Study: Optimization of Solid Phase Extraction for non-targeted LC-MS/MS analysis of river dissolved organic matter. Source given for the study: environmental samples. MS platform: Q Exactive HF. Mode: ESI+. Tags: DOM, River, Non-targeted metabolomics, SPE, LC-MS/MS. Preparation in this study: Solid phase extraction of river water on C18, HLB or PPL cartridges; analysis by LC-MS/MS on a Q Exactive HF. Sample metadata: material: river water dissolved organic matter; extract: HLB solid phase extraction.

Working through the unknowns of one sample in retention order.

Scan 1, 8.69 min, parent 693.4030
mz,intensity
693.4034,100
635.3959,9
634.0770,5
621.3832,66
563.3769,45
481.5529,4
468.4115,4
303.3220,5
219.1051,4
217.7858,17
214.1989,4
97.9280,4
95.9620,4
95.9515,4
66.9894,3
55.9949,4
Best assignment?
C32H62NaO14+; most likely C32H62O14 as [M+Na]+. No structure assigned. Another ion of the same compound would help confirm this. Estimated probability 0.82.
Fragment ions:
  563.3769 C27H56NaO10+
  621.3832 C29H58NaO12+ loss of C3H4O2
  693.4034 precursor

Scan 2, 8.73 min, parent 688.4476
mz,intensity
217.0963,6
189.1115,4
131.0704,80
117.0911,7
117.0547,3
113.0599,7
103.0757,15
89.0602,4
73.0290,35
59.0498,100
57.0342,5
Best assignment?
C32H66NO14+; most likely C32H62O14 as [M+NH4]+. No structure assigned. Likely class: Carboxylic acids and derivatives. Estimated probability 0.89.
Fragment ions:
  57.0342 C3H5O+
  59.0498 C3H7O+
  73.0290 C3H5O2+
  103.0757 C5H11O2+
  113.0599 C6H9O2+
  117.0911 C6H13O2+
  131.0704 C6H11O3+

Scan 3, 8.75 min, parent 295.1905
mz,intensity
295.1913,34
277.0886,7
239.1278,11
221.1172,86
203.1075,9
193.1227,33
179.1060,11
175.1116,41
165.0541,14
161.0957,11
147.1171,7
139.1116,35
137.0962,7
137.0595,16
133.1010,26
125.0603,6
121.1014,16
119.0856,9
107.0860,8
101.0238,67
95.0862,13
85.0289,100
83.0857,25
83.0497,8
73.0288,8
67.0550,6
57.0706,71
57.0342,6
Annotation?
C17H27O4+; most likely C17H26O4 as [M+H]+. No structure assigned. Estimated probability 0.88.
Fragment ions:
  57.0342 C3H5O+
  57.0706 C4H9+
  67.0550 C5H7+
  73.0288 C3H5O2+
  83.0497 C5H7O+
  83.0857 C6H11+
  85.0289 C4H5O2+
  95.0862 C7H11+
  101.0238 C4H5O3+
  107.0860 C8H11+
  119.0856 C9H11+
  121.1014 C9H13+
  125.0603 C7H9O2+
  133.1010 C10H13+
  137.0595 C8H9O2+
  137.0962 C9H13O+
  139.1116 C9H15O+
  147.1171 C11H15+
  161.0957 C11H13O+
  165.0541 C9H9O3+
  175.1116 C12H15O+
  179.1060 C11H15O2+
  193.1227 C12H17O2+
  221.1172 C13H17O3+ loss of C4H10O
  239.1278 C13H19O4+ loss of C4H8
  295.1913 precursor
